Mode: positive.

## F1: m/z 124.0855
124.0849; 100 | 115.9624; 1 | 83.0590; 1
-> Best ion formula, uncertain: C6H10N3+. A better scan would help confirm this. It comes off at 716 s.

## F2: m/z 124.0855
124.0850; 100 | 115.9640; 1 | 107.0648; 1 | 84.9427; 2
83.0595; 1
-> Ion formula C6H10N3+; adduct and structure open. A better scan would help confirm this. It comes off at 732 s.

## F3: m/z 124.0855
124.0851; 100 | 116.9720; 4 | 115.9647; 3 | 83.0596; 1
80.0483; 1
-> Ion formula C6H10N3+; adduct and structure open. A better scan would help confirm this. It comes off at 704 s.

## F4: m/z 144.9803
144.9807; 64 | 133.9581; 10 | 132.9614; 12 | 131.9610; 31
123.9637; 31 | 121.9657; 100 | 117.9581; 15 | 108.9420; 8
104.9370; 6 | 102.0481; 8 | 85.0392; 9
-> Likely inorganic or metal-containing ion. It comes off at 699 s.

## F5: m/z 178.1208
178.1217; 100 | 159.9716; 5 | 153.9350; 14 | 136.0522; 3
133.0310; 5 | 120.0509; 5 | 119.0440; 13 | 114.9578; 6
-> Ion formula C11H16NO+; adduct and structure open. A better scan would help confirm this. It comes off at 699 s.

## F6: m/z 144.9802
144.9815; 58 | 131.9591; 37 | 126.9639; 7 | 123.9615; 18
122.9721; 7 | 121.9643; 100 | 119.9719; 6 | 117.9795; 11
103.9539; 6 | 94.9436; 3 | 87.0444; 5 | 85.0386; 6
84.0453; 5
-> Likely inorganic or metal-containing ion. It comes off at 698 s.

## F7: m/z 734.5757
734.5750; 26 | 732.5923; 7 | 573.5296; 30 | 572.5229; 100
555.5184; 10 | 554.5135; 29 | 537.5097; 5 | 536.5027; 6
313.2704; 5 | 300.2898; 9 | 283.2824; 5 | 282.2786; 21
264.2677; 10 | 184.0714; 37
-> Candidate ion formulas, none certain: C39H81N3O7P+ (84% of fragment height). Mass differences fit C6H10O5 to 572.5229, C6H12O6 to 554.5135. It comes off at 707 s.

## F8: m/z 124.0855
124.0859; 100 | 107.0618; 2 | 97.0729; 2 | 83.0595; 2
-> Best ion formula, uncertain: C6H10N3+. It comes off at 696 s.

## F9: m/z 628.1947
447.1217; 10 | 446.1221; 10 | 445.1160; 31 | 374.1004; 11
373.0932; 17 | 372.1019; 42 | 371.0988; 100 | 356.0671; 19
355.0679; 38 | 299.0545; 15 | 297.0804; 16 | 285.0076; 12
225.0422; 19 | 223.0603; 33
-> Likely siloxane background ion. It comes off at 683 s.

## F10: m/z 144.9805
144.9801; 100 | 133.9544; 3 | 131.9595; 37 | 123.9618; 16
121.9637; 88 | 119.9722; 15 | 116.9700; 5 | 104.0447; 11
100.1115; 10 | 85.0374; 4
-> Likely inorganic or metal-containing ion. It comes off at 734 s.

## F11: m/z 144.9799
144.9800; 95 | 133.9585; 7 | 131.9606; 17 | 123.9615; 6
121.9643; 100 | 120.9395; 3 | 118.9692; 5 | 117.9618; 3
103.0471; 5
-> Likely inorganic or metal-containing ion. It comes off at 731 s.

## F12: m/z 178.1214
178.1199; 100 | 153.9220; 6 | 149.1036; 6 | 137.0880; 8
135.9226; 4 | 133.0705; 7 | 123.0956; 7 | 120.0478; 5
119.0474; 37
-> Best ion formula, uncertain: C11H16NO+. It comes off at 731 s.

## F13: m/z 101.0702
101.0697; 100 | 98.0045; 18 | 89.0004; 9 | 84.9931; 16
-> Best ion formula, uncertain: C4H9N2O+. A better scan would help confirm this. It comes off at 690 s.

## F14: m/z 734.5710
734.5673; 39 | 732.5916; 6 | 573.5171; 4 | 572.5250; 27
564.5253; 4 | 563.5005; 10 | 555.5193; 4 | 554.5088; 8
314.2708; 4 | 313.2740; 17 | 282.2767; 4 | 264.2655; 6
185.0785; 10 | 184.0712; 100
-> Best ion formula, uncertain: C40H81NO8P+. Likely class: Glycerophospholipids. It comes off at 705 s.

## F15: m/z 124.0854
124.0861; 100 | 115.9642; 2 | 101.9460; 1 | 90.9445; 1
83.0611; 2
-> Ion formula C6H10N3+; adduct and structure open. A better scan would help confirm this. It comes off at 715 s.

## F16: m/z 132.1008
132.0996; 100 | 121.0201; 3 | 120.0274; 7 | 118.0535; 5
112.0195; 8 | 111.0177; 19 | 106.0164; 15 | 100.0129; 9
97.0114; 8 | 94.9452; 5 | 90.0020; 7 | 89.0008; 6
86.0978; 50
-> Ion formula C6H14NO2+; adduct and structure open. It comes off at 700 s.

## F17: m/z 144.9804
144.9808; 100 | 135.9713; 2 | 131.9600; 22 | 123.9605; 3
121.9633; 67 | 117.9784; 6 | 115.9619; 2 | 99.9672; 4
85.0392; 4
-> Likely inorganic or metal-containing ion. It comes off at 732 s.

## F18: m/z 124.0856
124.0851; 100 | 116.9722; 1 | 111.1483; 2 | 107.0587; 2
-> Ion formula C6H10N3+; adduct and structure open. A better scan would help confirm this. It comes off at 708 s.

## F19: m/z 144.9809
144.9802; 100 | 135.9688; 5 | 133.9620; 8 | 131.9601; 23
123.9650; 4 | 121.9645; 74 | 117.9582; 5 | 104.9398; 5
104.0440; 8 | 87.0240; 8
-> Likely inorganic or metal-containing ion. It comes off at 700 s.

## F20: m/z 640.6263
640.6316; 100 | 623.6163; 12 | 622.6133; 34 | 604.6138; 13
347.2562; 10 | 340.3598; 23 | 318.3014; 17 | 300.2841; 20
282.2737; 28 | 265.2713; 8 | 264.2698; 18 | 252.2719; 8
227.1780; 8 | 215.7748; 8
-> Mass differences fit H2O to 622.6133. It comes off at 720 s.

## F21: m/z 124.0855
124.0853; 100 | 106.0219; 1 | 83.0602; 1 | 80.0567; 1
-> Best ion formula, uncertain: C6H10N3+. A better scan would help confirm this. It comes off at 736 s.

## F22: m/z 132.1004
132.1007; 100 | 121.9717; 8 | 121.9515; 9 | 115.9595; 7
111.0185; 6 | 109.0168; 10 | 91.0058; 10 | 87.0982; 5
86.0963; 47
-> Likely formula C6H13NO2 ([M+H]+, ion C6H14NO2+). It comes off at 701 s.

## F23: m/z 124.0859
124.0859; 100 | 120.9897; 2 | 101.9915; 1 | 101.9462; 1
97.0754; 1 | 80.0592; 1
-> Ion formula C6H10N3+; adduct and structure open. A better scan would help confirm this. It comes off at 707 s.

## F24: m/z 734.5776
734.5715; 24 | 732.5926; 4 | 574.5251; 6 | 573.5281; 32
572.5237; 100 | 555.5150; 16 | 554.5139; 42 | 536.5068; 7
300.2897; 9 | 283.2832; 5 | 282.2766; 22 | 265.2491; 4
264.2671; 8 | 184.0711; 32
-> Mass differences fit C6H10O5 to 572.5237, C6H12O6 to 554.5139. It comes off at 710 s.

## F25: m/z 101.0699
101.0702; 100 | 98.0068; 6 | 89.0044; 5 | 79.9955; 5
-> Best ion formula, uncertain: C4H9N2O+. A better scan would help confirm this. It comes off at 691 s.

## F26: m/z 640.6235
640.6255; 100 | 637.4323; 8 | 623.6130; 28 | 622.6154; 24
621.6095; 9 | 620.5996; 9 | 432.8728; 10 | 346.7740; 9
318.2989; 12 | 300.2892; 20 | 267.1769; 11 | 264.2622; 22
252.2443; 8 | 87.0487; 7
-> No confident match or formula. It comes off at 715 s.

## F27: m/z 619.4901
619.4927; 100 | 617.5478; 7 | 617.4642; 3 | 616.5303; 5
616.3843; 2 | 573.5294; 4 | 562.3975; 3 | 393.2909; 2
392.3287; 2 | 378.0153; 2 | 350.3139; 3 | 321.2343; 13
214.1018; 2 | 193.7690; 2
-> Best ion formula, uncertain: C38H67O6+. A better scan would help confirm this. It comes off at 696 s.

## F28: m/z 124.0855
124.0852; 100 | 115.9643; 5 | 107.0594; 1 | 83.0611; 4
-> Best ion formula, uncertain: C6H10N3+. A better scan would help confirm this. It comes off at 689 s.

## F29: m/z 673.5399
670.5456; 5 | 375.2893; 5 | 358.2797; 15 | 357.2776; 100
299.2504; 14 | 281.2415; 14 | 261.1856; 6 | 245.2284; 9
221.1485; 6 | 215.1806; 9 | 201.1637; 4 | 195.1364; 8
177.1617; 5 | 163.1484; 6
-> [M+H]+ of C42H72O6; a weak lead is CCCCCCCCC=CCCCCCCCC(=O)OC1CCC2(C)C(C1)CC(O)C1C2CC(O)C2(C)C(C(C)CCC(=O)O)CCC12 or something close to it. A better scan would help confirm this. It comes off at 723 s.

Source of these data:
Organism: Mus musculus
MS platform: maXis
Sample: material: feces; genotype: wild type; method: reverse phase C18, ESI positive, maXis Impact HD; extract: ethanol-water (9:1); strain: C57Bl/6; treatment: normal chow diet; time: 6 months; antibiotics: none
Study: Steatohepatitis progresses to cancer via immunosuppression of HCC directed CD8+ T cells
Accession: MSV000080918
